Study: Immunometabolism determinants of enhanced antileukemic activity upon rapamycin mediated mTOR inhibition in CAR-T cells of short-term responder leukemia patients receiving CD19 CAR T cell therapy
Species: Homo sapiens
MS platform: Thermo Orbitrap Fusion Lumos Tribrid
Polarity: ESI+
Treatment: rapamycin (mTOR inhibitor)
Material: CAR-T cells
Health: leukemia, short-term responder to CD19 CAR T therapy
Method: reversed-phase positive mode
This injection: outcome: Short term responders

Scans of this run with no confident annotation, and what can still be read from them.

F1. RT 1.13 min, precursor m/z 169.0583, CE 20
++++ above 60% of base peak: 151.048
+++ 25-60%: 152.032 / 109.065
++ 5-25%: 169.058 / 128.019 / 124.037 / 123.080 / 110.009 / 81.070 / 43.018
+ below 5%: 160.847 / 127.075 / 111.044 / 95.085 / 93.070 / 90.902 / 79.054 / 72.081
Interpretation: Likely Glutamine, NC(=O)CCC(N)C(=O)O (C5H10N2O3, [M+Na]+).
Annotated peaks: 169.058 = C5H10N2NaO3+ precursor; 152.032 = C5H7NNaO3+ loss of NH3; 151.048 = C5H8N2NaO2+ loss of H2O; 124.037 = C4H7NNaO2+ loss of CH3NO; 43.018 = C2H3O+
Ranked candidates for C5H10N2O3 [M+Na]+: Glutamine, NC(=O)CCC(N)C(=O)O: 88%; other: 12%

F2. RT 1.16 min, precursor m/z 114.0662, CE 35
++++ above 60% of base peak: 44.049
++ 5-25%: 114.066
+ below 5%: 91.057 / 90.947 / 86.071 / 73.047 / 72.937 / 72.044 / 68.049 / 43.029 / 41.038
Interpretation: Tentatively Creatinine, CN1CC(=O)NC1=N (C4H7N3O, [M+H]+).
Annotated peaks: 114.066 = C4H8N3O+ precursor; 44.049 = C2H6N+ loss of C2H2N2O
Ranked candidates for C4H7N3O [M+H]+: Creatinine, CN1CC(=O)NC1=N: 70%; other: 30%

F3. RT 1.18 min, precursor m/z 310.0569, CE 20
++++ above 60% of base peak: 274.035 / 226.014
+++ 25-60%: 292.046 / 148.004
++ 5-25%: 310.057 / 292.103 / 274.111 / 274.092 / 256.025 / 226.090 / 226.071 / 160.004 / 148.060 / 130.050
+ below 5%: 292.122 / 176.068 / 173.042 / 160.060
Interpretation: C8H17NNaO8S+; most likely C8H17NO8S as [M+Na]+. No structure assigned.
Annotated peaks: 310.057 = C8H17NNaO8S+ precursor; 292.046 = C8H15NNaO7S+ loss of H2O; 160.060 = C6H10NO4+; 160.004 = C3H7NNaO3S+; 148.060 = C5H10NO4+; 148.004 = C2H7NNaO3S+; 130.050 = C5H8NO3+
Ranked candidates for C8H17NO8S [M+Na]+: O=C(CNCCS(=O)(=O)O)C(O)C(O)C(O)CO: 11%; O=CC(NCCS(=O)(=O)O)C(O)C(O)C(O)CO (in silico): 11%; O=S(=O)(O)CCNC1C(O)OC(CO)C(O)C1O (in silico): 4%; other: 74%

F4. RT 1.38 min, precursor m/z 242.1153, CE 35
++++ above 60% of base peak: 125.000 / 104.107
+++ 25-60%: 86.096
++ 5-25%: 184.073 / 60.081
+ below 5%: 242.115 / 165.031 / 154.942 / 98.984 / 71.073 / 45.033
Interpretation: C8H21NO5P+; most likely C8H20NO5P as [M+H]+. No structure assigned.
Annotated peaks: 242.115 = C8H21NO5P+ precursor; 184.073 = C5H15NO4P+ loss of C3H6O; 125.000 = C2H6O4P+; 104.107 = C5H14NO+; 86.096 = C5H12N+; 60.081 = C3H10N+
Ranked candidates: C[N+](C)(C)CCOP(=O)(O)OCCCO as [M+H]+: 17%; CC(O)COP(=O)([O-])OCC[N+](C)(C)C as [M+H]+ (in silico): 10%; CC(CO)OP(=O)([O-])OCC[N+](C)(C)C as [M+H]+ (in silico): 5%; other: 68%

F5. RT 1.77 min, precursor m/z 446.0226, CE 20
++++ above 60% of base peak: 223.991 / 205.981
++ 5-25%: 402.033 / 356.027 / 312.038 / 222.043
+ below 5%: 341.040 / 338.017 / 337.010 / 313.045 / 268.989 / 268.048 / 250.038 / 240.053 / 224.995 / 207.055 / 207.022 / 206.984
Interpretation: Losses from the precursor: CO2 to 402.033. No formula scored well. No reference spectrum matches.

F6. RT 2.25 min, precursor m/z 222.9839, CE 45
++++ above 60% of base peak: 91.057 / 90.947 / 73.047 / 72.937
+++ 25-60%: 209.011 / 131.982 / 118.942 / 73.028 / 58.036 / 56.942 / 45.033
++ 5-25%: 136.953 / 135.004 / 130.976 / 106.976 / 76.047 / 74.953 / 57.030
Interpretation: No formula scored well. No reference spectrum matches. The spectrum may be mixed.

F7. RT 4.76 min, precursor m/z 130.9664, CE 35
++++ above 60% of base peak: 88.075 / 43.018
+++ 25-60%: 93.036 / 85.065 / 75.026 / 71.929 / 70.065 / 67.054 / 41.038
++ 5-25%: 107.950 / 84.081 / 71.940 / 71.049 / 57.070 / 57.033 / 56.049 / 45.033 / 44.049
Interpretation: No formula scored well. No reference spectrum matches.

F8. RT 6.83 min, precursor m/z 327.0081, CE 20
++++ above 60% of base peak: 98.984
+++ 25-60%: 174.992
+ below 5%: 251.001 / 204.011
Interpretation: Ion formula probably C9H19Cl3O4P+.
Ranked candidates for C9H18Cl3O4P [M+H]+: Tris(2-chloropropyl) phosphate, CC(Cl)COP(=O)(OCC(C)Cl)OCC(C)Cl: 19%; Tris(1-chloro-2-propyl)phosphate, CC(CCl)OP(=O)(OC(C)CCl)OC(C)CCl: 17%; bis(1-chloropropan-2-yl) 2-chloropropyl phosphate, CC(Cl)COP(=O)(OC(C)CCl)OC(C)CCl: 6%; 1-chloropropan-2-yl bis(2-chloropropyl) phosphate, CC(Cl)COP(=O)(OCC(C)Cl)OC(C)CCl: 4%; Tris(3-chloropropyl) phosphate, O=P(OCCCCl)(OCCCCl)OCCCCl: 4%; other: 50%

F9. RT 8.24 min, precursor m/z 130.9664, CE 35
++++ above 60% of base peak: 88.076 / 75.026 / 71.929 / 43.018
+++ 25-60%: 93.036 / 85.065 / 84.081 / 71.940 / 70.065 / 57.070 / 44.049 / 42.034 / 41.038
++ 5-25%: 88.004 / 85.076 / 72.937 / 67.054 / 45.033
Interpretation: No formula scored well. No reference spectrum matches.

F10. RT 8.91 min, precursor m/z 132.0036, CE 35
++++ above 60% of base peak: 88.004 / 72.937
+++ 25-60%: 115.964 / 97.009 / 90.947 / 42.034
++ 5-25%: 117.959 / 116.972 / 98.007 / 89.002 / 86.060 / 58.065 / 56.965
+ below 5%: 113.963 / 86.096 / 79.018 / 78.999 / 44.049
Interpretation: No formula scored well. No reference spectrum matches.

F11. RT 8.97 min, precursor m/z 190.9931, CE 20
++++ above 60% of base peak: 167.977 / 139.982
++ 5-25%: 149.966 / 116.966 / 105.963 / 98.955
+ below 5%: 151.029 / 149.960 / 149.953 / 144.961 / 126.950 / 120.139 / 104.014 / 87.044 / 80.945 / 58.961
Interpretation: Likely inorganic or metal-containing ion.

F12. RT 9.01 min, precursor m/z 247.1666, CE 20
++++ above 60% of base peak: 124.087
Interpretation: Composition C12H19N6+; not identified further. A better scan would help confirm this.
Annotated peaks: 124.087 = C6H10N3+

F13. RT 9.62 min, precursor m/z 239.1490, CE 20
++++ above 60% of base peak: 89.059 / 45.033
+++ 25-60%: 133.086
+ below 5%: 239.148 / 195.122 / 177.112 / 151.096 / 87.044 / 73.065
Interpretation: Tentatively pentaethylene glycol, OCCOCCOCCOCCOCCO (C10H22O6, [M+H]+). Likely class: Organooxygen compounds.
Annotated peaks: 239.148 = C10H23O6+ precursor; 133.086 = C6H13O3+; 89.059 = C4H9O2+; 45.033 = C2H5O+
Ranked candidates for C10H22O6 [M+H]+: pentaethylene glycol, OCCOCCOCCOCCOCCO: 65%; other: 35%

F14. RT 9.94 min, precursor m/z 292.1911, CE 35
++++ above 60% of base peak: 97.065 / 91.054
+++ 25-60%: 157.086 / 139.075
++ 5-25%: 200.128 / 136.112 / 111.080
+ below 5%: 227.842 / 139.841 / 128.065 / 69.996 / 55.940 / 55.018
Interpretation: Ion formula probably C17H26NO3+. Likely class: Benzene and substituted derivatives.
Annotated peaks: 200.128 = C10H18NO3+ loss of C7H8; 157.086 = C8H13O3+; 139.075 = C8H11O2+; 136.112 = C9H14N+; 111.080 = C7H11O+; 97.065 = C6H9O+; 91.054 = C7H7+

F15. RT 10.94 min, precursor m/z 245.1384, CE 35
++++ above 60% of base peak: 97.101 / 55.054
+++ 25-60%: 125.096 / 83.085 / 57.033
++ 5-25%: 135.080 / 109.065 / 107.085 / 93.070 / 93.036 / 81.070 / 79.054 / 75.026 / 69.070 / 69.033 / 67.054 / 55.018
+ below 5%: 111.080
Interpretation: C12H21O5+; most likely C12H20O5 as [M+H]+. No structure assigned.
Annotated peaks: 135.080 = C9H11O+; 125.096 = C8H13O+; 109.065 = C7H9O+; 107.085 = C8H11+; 97.101 = C7H13+; 93.070 = C7H9+; 83.085 = C6H11+; 81.070 = C6H9+; 79.054 = C6H7+; 69.070 = C5H9+; 69.033 = C4H5O+; 67.054 = C5H7+; 57.033 = C3H5O+; 55.054 = C4H7+; 55.018 = C3H3O+

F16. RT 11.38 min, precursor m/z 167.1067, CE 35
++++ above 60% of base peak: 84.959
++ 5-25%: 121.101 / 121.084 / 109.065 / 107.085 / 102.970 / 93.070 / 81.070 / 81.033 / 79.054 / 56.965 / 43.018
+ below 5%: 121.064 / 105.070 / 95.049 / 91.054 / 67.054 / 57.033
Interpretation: C10H15O2+; most likely C10H14O2 as [M+H]+. No structure assigned. Much of the strong signal is not assigned to this ion. The spectrum may be mixed.

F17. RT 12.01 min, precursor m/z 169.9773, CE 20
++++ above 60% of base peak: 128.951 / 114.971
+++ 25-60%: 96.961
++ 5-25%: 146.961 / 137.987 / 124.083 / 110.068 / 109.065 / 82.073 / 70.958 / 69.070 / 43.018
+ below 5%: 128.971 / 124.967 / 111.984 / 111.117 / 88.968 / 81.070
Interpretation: Likely inorganic or metal-containing ion.

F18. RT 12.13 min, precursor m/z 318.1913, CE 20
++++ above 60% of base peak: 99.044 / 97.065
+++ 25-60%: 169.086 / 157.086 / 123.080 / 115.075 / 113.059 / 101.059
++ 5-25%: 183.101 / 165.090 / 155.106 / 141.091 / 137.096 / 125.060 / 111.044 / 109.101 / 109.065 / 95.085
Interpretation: C15H28NO6+; most likely C15H24O6 as [M+NH4]+. No structure assigned.
Annotated peaks: 183.101 = C10H15O3+; 169.086 = C9H13O3+; 165.090 = C10H13O2+; 157.086 = C8H13O3+; 155.106 = C9H15O2+; 141.091 = C8H13O2+; 137.096 = C9H13O+; 125.060 = C7H9O2+; 123.080 = C8H11O+; 115.075 = C6H11O2+; 113.059 = C6H9O2+; 111.044 = C6H7O2+; 109.101 = C8H13+; 109.065 = C7H9O+; 101.059 = C5H9O2+; 99.044 = C5H7O2+; 97.065 = C6H9O+; 95.085 = C7H11+
Ranked candidates for C15H24O6 [M+NH4]+: CC=COC1C(C2COC(C)(C)O2)OC2OC(C)(C)OC21: 11%; other: 89%

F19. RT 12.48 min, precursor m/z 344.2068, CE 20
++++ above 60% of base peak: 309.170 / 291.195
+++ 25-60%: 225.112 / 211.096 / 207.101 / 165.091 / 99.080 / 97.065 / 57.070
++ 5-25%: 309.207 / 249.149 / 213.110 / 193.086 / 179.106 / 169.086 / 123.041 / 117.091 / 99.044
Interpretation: C17H30NO6+; most likely C17H26O6 as [M+NH4]+. No structure assigned.
Annotated peaks: 309.170 = C17H25O5+ loss of H2O + NH3; 249.149 = C15H21O3+ loss of C2H9NO3; 225.112 = C12H17O4+; 211.096 = C11H15O4+; 179.106 = C11H15O2+; 169.086 = C9H13O3+; 165.091 = C10H13O2+; 117.091 = C6H13O2+; 99.080 = C6H11O+; 99.044 = C5H7O2+; 97.065 = C6H9O+; 57.070 = C4H9+

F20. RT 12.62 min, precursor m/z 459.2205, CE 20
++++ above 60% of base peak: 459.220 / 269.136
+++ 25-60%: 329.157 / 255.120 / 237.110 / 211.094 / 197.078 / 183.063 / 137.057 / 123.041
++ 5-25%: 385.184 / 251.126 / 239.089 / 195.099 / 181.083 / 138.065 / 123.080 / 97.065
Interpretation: Ion formula probably C20H36NaO10+.
Annotated peaks: 459.220 = C20H36NaO10+ precursor; 385.184 = C19H29O8+ loss of CH7NaO2; 329.157 = C14H26NaO7+; 269.136 = C12H22NaO5+; 255.120 = C11H20NaO5+; 251.126 = C12H20NaO4+; 239.089 = C10H16NaO5+; 237.110 = C11H18NaO4+; 211.094 = C9H16NaO4+; 197.078 = C8H14NaO4+; 195.099 = C9H16NaO3+; 183.063 = C7H12NaO4+; 181.083 = C8H14NaO3+; 137.057 = C6H10NaO2+; 123.080 = C8H11O+; 123.041 = C5H8NaO2+; 97.065 = C6H9O+

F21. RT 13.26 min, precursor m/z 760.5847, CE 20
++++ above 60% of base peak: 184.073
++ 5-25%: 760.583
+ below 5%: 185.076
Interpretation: C42H83NO8P+; most likely C42H82NO8P as [M+H]+. No structure assigned. A better scan would help confirm this.
Annotated peaks: 760.583 = C42H83NO8P+ precursor; 184.073 = C5H15NO4P+

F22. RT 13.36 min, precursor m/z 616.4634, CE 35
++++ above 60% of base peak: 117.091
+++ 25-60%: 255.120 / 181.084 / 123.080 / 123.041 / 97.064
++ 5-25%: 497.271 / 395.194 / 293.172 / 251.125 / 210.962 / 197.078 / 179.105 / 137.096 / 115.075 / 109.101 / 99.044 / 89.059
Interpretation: Composition C30H66NO11+; not identified further. A better scan would help confirm this.

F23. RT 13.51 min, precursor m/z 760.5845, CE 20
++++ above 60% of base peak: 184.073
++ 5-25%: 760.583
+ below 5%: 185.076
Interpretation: C42H83NO8P+; most likely C42H82NO8P as [M+H]+. No structure assigned. A better scan would help confirm this.
Annotated peaks: 760.583 = C42H83NO8P+ precursor; 184.073 = C5H15NO4P+

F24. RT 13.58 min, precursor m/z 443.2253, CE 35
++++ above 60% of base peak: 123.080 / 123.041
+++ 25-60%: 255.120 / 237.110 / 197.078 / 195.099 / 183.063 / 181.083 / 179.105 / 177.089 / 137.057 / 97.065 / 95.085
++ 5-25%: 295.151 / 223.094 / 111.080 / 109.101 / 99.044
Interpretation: C20H36NaO9+; most likely C20H36O9 as [M+Na]+. No structure assigned.
Annotated peaks: 295.151 = C14H24NaO5+; 255.120 = C11H20NaO5+; 237.110 = C11H18NaO4+; 223.094 = C10H16NaO4+; 197.078 = C8H14NaO4+; 195.099 = C9H16NaO3+; 183.063 = C7H12NaO4+; 181.083 = C8H14NaO3+; 179.105 = C9H16NaO2+; 177.089 = C9H14NaO2+; 137.057 = C6H10NaO2+; 123.080 = C8H11O+; 123.041 = C5H8NaO2+; 111.080 = C7H11O+; 109.101 = C8H13+; 99.044 = C5H7O2+; 97.065 = C6H9O+; 95.085 = C7H11+

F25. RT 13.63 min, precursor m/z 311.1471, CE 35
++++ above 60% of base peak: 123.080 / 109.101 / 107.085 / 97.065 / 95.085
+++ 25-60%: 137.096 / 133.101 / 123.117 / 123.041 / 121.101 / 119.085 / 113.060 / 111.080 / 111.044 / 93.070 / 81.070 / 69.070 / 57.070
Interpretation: Ion formula probably C14H24NaO6+. The call may need more than this one scan. The spectrum may be mixed.
Annotated peaks: 137.096 = C9H13O+; 133.101 = C10H13+; 123.117 = C9H15+; 123.080 = C8H11O+; 123.041 = C5H8NaO2+; 121.101 = C9H13+; 119.085 = C9H11+; 113.060 = C6H9O2+; 111.080 = C7H11O+; 111.044 = C6H7O2+; 109.101 = C8H13+; 107.085 = C8H11+; 97.065 = C6H9O+; 95.085 = C7H11+; 93.070 = C7H9+; 81.070 = C6H9+; 69.070 = C5H9+; 57.070 = C4H9+
